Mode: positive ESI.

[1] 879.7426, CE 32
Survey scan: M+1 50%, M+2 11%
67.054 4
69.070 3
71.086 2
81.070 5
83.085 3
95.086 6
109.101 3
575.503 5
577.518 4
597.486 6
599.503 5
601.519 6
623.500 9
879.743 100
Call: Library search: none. No confident formula. Small ions: 109.101 C8H13+, 95.086 C7H11+, 83.085 C6H11+, 81.070 C6H9+, 71.086 C5H11+, 69.070 C5H9+, 67.054 C5H7+. Observed at 1069 s.

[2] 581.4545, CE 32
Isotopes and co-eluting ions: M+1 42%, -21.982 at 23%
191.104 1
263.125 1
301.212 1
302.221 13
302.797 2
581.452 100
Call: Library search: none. Ranked ion formulas (unconfirmed): C36H62NaO4+, score 0.15. Observed at 1064 s.

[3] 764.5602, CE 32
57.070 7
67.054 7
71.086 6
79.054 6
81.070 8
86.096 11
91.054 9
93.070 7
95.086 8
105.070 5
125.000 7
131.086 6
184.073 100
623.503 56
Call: Ion formula probably C44H79NO7P+. The spectrum may be mixed. Observed at 1087 s.
Annotated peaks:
- 184.073 C5H15NO4P+
- 131.086 C10H11+
- 125.000 C2H6O4P+
- 105.070 C8H9+
- 95.086 C7H11+
- 93.070 C7H9+
- 91.054 C7H7+
- 86.096 C5H12N+
- 81.070 C6H9+
- 79.054 C6H7+
- 71.086 C5H11+
- 67.054 C5H7+
- 57.070 C4H9+

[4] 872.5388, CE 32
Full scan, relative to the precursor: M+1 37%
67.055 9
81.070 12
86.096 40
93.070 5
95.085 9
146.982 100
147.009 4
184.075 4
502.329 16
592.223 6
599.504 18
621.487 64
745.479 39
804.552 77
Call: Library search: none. No confident formula. Small ions: 95.085 C7H11+, 86.096 C5H12N+, 81.070 C6H9+, 67.055 C5H7+. Observed at 1078 s.

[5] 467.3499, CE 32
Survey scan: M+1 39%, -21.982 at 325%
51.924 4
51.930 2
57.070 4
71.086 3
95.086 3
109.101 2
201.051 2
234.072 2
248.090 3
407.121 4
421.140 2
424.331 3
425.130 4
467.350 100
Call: The ion is C29H48NaO3+. This ion alone may not settle the call. Observed at 1068 s.

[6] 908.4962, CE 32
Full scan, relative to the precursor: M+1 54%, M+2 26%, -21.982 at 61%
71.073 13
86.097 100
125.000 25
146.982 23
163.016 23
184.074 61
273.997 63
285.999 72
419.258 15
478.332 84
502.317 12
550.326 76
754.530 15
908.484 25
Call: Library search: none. No confident formula. Small ions: 86.097 C5H12N+. Observed at 1087 s.

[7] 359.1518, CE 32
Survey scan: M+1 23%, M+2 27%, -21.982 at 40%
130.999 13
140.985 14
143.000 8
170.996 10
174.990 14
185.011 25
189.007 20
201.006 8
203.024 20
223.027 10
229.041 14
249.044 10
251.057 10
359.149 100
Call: Reads as metal adduct ion. Observed at 1074 s.

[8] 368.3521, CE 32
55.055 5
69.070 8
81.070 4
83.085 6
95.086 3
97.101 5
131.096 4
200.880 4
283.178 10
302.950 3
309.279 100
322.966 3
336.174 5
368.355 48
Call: A weak lead: FA 18:1 ester of choline, C23H46NO2, [M]+. The spectrum may be mixed. Observed at 1079 s.
Annotated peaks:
- 368.355 C23H46NO2+ precursor
- 309.279 C20H37O2+ loss of C3H9N
- 97.101 C7H13+
- 83.085 C6H11+
- 81.070 C6H9+
- 69.070 C5H9+
- 55.055 C4H7+

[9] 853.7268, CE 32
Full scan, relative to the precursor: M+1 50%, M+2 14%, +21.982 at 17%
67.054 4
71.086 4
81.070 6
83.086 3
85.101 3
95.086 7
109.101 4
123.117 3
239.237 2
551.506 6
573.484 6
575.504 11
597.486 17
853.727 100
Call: Ion formula probably C53H98NaO6+. Observed at 1066 s.
Annotated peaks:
- 853.727 C53H98NaO6+ precursor
- 597.486 C37H66NaO4+
- 575.504 C37H67O4+
- 573.484 C35H66NaO4+
- 551.506 C35H67O4+
- 239.237 C16H31O+
- 123.117 C9H15+
- 109.101 C8H13+
- 95.086 C7H11+
- 85.101 C6H13+
- 83.086 C6H11+
- 81.070 C6H9+
- 71.086 C5H11+
- 67.054 C5H7+

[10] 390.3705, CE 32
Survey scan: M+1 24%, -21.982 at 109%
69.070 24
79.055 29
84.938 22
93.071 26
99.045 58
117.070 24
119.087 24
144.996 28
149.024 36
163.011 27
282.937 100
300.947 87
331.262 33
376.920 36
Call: The ion is C24H49NNaO+. This ion alone may not settle the call. Observed at 1077 s.

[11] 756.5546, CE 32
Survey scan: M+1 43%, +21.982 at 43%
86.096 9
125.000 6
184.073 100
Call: C42H79NO8P+; most likely C42H78NO8P as [M+H]+. No structure assigned. Observed at 1069 s.
Annotated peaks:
- 184.073 C5H15NO4P+
- 125.000 C2H6O4P+
- 86.096 C5H12N+

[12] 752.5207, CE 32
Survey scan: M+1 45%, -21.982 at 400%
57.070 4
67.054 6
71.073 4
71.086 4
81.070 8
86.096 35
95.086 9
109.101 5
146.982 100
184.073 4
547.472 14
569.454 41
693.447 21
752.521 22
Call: C40H76NNaO8P+; most likely C40H76NO8P as [M+Na]+. No structure assigned. Observed at 1062 s.
Annotated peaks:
- 752.521 C40H76NNaO8P+ precursor
- 693.447 C37H67NaO8P+ loss of C3H9N
- 146.982 C2H5NaO4P+
- 109.101 C8H13+
- 95.086 C7H11+
- 86.096 C5H12N+
- 81.070 C6H9+
- 71.086 C5H11+
- 67.054 C5H7+
- 57.070 C4H9+

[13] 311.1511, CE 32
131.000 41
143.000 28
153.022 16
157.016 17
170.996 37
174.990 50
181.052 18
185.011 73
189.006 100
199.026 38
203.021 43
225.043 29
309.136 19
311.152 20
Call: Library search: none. No confident formula. The spectrum may be mixed. Observed at 1083 s.

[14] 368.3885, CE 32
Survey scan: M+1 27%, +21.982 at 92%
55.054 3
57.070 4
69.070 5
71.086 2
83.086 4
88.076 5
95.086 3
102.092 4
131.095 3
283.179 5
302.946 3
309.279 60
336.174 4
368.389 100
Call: The ion is C24H50NO+. This scan alone may not settle the call. Observed at 1077 s.

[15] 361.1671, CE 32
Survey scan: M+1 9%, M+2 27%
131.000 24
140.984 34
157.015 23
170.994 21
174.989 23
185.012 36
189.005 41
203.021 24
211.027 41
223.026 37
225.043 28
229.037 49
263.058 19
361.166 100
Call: Reads as metal adduct ion. Observed at 1087 s.

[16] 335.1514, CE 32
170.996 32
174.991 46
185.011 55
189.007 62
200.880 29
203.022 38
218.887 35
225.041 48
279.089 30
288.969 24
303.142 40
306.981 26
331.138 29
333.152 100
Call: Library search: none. No confident formula. The spectrum may be mixed. Observed at 1076 s.

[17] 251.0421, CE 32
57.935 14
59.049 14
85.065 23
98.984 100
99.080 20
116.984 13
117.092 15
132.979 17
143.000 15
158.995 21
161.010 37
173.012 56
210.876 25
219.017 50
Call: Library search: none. No confident formula. Losses from the precursor: CH4O to 219.017. Small ions: 99.080 C6H11O+, 85.065 C5H9O+, 59.049 C3H7O+. The spectrum may be mixed. Observed at 1084 s.

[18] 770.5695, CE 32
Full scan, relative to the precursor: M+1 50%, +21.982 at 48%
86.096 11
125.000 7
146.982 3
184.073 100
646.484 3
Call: Ion formula probably C43H81NO8P+. Observed at 1083 s.
Annotated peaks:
- 184.073 C5H15NO4P+
- 125.000 C2H6O4P+
- 86.096 C5H12N+

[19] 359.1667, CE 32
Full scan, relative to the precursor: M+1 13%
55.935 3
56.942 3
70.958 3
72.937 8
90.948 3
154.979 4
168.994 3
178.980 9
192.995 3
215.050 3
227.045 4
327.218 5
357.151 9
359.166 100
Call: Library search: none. No confident formula. Observed at 1089 s.

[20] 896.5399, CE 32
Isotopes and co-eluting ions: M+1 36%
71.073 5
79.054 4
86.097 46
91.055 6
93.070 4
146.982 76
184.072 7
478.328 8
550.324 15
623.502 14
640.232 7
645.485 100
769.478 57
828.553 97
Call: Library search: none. No confident formula. Small ions: 91.055 C7H7+, 86.097 C5H12N+. Observed at 1085 s.

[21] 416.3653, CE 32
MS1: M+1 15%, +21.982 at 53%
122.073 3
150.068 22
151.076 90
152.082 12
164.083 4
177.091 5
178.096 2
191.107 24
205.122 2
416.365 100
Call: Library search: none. Ranked ion formulas (unconfirmed): C24H51NO2P+, score 0.09. Small ions: 152.082 C7H10N3O+. Observed at 1080 s.

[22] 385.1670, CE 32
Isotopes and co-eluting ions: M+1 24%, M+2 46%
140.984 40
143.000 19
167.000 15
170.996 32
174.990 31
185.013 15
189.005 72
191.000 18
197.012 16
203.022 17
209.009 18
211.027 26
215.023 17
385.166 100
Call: Probably not a sample metabolite as such: nickel adduct ion, NiC14H35N2O4S+. Observed at 1084 s.

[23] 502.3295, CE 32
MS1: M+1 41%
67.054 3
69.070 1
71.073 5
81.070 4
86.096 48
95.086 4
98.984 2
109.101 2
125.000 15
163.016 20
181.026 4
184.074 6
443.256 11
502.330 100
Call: C26H49NO6P+; most likely C26H48NO6P as [M+H]+. No structure assigned. Observed at 1077 s.
Annotated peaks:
- 502.330 C26H49NO6P+ precursor
- 443.256 C23H40O6P+ loss of C3H9N
- 184.074 C5H15NO4P+
- 181.026 C5H10O5P+
- 163.016 C5H8O4P+
- 125.000 C2H6O4P+
- 95.086 C7H11+
- 86.096 C5H12N+
- 81.070 C6H9+
- 67.054 C5H7+

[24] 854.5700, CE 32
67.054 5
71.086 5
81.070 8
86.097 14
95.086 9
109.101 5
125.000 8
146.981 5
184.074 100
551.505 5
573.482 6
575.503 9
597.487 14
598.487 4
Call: Probably PC 42:10, C50H80NO8P, as [M+H]+. The spectrum may be mixed. Observed at 1070 s.
Annotated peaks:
- 575.503 C37H67O4+
- 551.505 C35H67O4+
- 184.074 C5H15NO4P+
- 125.000 C2H6O4P+
- 109.101 C8H13+
- 95.086 C7H11+
- 86.097 C5H12N+
- 81.070 C6H9+
- 71.086 C5H11+
- 67.054 C5H7+

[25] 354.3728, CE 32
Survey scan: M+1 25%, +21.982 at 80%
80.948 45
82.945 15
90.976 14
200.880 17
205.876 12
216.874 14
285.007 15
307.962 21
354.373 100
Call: The ion is C23H48NO+. This scan alone may not settle the call. Observed at 1062 s.

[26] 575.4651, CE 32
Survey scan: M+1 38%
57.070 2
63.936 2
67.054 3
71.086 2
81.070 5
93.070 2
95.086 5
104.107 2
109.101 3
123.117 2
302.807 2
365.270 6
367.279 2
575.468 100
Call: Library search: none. No confident formula. Small ions: 123.117 C9H15+, 109.101 C8H13+, 104.107 C5H14NO+, 95.086 C7H11+, 93.070 C7H9+, 81.070 C6H9+, 71.086 C5H11+, 67.054 C5H7+, 57.070 C4H9+. Commonly read as 104.107 (choline), though other structures fit. Observed at 1079 s.

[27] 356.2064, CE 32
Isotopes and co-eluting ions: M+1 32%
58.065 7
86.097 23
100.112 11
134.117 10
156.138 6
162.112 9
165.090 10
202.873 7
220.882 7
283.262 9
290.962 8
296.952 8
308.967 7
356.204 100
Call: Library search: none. No confident formula. Small ions: 100.112 C6H14N+, 86.097 C5H12N+, 58.065 C3H8N+. Commonly read as 86.097 (leucine or isoleucine immonium), though other structures fit. Observed at 1083 s.

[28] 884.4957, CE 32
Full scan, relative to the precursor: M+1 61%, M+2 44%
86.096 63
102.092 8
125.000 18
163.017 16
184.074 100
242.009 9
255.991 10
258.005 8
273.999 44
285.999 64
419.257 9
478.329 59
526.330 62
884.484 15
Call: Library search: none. No confident formula. Small ions: 102.092 C5H12NO+, 86.096 C5H12N+. Observed at 1089 s.

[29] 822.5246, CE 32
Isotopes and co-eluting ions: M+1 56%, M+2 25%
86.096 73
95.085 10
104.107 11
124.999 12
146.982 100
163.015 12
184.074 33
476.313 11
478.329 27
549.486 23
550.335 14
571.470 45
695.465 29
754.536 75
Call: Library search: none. No confident formula. Small ions: 104.107 C5H14NO+, 95.085 C7H11+, 86.096 C5H12N+. Observed at 1083 s.

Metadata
Species: Homo sapiens
Mass spectrometer: Thermo Q Exactive HF-X Orbitrap
Study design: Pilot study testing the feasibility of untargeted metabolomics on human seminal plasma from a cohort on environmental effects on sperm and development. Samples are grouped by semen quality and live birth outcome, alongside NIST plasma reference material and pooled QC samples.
Run details: material: NIST SRM 1950 blood plasma; run type: standard; chromatography: Reversed phase; Acquity UPLC HSS T3 C18 (100 x 2.1mm, 1.8um)
Data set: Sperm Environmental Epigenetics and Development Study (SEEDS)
